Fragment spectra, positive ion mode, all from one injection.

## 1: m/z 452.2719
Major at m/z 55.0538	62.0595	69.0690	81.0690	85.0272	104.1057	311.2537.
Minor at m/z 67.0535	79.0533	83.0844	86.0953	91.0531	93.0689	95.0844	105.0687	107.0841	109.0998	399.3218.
Low-mass fragments fit 67.0535 C5H7+, 62.0595 C2H8NO+, 55.0538 C4H7+. Eluted at 419 s.

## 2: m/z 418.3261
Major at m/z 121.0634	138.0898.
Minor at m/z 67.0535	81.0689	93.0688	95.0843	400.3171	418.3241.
Candidate ion formulas, none certain: C25H44N3S+ (33% of fragment height). Eluted at 427 s.

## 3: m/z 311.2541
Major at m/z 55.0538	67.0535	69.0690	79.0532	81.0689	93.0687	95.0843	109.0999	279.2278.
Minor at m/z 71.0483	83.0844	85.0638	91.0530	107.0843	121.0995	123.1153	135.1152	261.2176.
Neutral losses: CH4O to 279.2278. Low-mass fragments fit 55.0538 C4H7+. Eluted at 426 s.

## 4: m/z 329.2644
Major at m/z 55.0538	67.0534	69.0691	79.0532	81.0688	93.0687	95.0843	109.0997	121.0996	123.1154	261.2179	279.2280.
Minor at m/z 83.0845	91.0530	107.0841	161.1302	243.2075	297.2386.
Neutral losses: CH4O to 297.2386. Low-mass fragments fit 55.0538 C4H7+. Eluted at 425 s.

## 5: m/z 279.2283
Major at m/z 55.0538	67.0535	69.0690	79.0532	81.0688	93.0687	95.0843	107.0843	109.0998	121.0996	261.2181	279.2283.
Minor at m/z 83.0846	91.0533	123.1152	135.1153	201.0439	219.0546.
Neutral losses: H2O to 261.2181. Low-mass fragments fit 55.0538 C4H7+. Eluted at 424 s.

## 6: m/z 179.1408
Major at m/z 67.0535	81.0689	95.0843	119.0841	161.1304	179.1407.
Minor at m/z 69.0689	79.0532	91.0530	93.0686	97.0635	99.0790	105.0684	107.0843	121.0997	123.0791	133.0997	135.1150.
Neutral losses: H2O to 161.1304, C2H6O to 133.0997. Low-mass fragments fit 67.0535 C5H7+. Eluted at 424 s.

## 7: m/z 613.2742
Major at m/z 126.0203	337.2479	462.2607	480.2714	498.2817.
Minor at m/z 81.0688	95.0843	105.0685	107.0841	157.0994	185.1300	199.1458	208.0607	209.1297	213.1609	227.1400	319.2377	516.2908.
Tentative composition C26H47N2O10S2+. The selected precursor is its M+2 isotope peak. Eluted at 425 s.

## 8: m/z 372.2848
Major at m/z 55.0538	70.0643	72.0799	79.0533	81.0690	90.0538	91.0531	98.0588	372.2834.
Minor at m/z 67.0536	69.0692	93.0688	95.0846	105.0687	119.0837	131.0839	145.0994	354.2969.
Low-mass fragments fit 69.0692 C5H9+, 67.0536 C5H7+, 55.0538 C4H7+. Eluted at 427 s.

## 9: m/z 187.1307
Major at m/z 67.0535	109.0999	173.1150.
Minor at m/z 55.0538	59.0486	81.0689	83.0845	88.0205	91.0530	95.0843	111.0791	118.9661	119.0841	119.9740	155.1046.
Low-mass fragments fit 59.0486 C3H7O+, 55.0538 C4H7+. Eluted at 424 s.

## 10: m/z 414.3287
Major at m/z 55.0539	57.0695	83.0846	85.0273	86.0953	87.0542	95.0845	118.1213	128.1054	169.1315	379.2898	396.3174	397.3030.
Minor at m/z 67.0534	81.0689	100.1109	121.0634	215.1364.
Neutral losses: H2O to 396.3174, H2O + NH3 to 379.2898. Low-mass fragments fit 57.0695 C4H9+, 55.0539 C4H7+. Eluted at 421 s.

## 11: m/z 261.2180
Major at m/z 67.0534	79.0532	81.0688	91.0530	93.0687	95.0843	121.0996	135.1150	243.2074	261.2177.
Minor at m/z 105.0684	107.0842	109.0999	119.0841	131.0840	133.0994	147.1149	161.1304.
Tentative composition C13H29N2O3+. The call may need more than this one scan. Eluted at 430 s.

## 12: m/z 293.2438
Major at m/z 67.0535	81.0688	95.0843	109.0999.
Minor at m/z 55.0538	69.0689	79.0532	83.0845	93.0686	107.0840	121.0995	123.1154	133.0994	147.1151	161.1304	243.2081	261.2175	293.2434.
Neutral losses: CH4O to 261.2175. Low-mass fragments fit 55.0538 C4H7+. Eluted at 426 s.

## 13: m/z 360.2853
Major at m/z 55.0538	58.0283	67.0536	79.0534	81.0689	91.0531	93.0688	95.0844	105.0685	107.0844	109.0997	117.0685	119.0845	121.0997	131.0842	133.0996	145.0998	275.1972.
Low-mass fragments fit 67.0536 C5H7+, 58.0283 C2H4NO+, 55.0538 C4H7+. Eluted at 420 s.

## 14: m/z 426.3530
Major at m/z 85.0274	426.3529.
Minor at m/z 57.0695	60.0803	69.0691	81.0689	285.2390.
Low-mass fragments fit 60.0803 C3H10N+, 57.0695 C4H9+. Eluted at 421 s.

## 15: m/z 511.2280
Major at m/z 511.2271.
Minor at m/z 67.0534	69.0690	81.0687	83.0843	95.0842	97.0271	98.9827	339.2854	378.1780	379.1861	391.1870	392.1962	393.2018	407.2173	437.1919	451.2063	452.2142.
Neutral losses: C2H4O2 to 451.2063, C5H8O4 to 379.1861. Candidate ion formulas, none certain: C24H35N2O10+ (65% of fragment height). Eluted at 434 s.

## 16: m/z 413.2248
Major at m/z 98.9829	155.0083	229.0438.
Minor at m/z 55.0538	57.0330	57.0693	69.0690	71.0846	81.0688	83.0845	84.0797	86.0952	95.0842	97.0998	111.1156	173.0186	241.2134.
Low-mass fragments fit 57.0693 C4H9+, 57.0330 C3H5O+, 55.0538 C4H7+. Eluted at 431 s.

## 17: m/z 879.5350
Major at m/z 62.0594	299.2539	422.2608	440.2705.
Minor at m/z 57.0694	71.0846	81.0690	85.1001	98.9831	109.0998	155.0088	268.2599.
The ion at 440.2705 would be the monomer if this is a proton-bound dimer. Low-mass fragments fit 62.0594 C2H8NO+, 57.0694 C4H9+. Eluted at 423 s.

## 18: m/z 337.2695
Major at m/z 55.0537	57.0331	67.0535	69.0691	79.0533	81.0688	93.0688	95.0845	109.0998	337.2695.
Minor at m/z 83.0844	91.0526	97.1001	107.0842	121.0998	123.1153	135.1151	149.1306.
Low-mass fragments fit 57.0331 C3H5O+, 55.0537 C4H7+. Eluted at 439 s.

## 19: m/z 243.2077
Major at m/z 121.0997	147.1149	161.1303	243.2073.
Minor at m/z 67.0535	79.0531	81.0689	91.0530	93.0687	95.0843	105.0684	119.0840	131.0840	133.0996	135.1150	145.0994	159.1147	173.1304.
Tentative composition C13H27N2O2+. The call may need more than this one scan. Eluted at 423 s.

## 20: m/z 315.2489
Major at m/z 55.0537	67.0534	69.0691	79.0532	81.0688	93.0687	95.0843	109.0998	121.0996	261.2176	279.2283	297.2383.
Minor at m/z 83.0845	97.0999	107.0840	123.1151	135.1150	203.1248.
Neutral losses: H2O to 297.2383, 2 H2O to 279.2283, 3 H2O to 261.2176. Low-mass fragments fit 55.0537 C4H7+. Eluted at 426 s.

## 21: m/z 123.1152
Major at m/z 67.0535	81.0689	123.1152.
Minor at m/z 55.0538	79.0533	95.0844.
Neutral losses: C3H6 to 81.0689, C4H8 to 67.0535. Low-mass fragments fit 55.0538 C4H7+. Eluted at 424 s.

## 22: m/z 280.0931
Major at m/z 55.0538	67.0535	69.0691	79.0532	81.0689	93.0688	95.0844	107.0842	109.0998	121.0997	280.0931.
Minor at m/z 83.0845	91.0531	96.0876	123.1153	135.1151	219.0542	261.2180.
Tentative composition C8H20NNaO6P+. The call may need more than this one scan. Eluted at 427 s.

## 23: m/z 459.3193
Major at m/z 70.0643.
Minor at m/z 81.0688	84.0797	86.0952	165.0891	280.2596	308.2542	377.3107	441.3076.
Tentative composition C22H43N4O6+. The call may need more than this one scan. Eluted at 435 s.
Fragment ions: 441.3076 C22H41N4O5+ (H2O lost); 308.2542 C14H34N3O4+; 70.0643 C4H8N+

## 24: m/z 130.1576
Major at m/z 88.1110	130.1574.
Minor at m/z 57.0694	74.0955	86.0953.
Neutral losses: C3H6 to 88.1110, C4H8 to 74.0955. Low-mass fragments fit 57.0694 C4H9+. Eluted at 430 s.

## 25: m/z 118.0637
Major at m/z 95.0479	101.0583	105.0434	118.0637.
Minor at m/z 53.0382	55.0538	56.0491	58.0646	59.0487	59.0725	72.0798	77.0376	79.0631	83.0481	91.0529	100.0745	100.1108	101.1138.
Low-mass fragments fit 59.0487 C3H7O+, 56.0491 C3H6N+, 55.0538 C4H7+, 53.0382 C4H5+. Eluted at 424 s.

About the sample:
Organism or sample type: Mus musculus
Acquired on: Q Exactive
Material: feces
Strain: C57BL/6J
Method: Q Exactive
Dataset: Hyperglycemic Gut Antibiotic Resilience
Tags: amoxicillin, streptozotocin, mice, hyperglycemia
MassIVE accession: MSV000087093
